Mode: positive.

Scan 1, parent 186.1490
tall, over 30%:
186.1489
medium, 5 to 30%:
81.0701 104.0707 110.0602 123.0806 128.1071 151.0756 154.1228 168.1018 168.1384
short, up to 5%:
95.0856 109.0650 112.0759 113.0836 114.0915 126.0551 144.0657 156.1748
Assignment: Mass differences fit H2O to 168.1384, CH4O to 154.1228, C3H9NO2 to 95.0856. Fragments: 168.1384 C10H18NO+, 128.1071 C7H14NO+, 81.0701 C6H9+. Likely formula C10H19NO2 ([M+H]+, ion C10H20NO2+). Estimated probability 0.78. Observed at 1.1 min.

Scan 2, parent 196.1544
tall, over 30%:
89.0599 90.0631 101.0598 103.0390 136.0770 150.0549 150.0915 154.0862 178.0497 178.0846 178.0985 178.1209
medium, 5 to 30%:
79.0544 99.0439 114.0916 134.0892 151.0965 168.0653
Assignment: Best ion formula, uncertain: C8H22NO4+. This scan alone may not settle the call. Observed at 1.1 min.

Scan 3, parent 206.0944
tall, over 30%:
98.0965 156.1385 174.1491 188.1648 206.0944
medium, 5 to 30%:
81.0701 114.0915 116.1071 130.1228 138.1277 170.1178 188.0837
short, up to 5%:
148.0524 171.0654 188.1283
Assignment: By mass alone: 170.1178 C9H16NO2+, 138.1277 C9H16N+, 130.1228 C7H16NO+, 116.1071 C6H14NO+, 114.0915 C6H12NO+, 98.0965 C6H12N+, 81.0701 C6H9+. Formula: undetermined. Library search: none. Observed at 1.0 min.

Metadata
Source given for the study: environmental samples
Mass spectrometer: Q Exactive
Study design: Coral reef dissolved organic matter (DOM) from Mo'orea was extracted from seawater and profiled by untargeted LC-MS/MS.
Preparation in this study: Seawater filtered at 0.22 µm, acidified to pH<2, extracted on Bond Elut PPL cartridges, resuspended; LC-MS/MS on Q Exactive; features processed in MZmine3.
Method: Q Exactive LC-MS/MS, PPL extract
Material: seawater DOM (PPL extract)
Setting: coral reef, Mo'orea
Dataset: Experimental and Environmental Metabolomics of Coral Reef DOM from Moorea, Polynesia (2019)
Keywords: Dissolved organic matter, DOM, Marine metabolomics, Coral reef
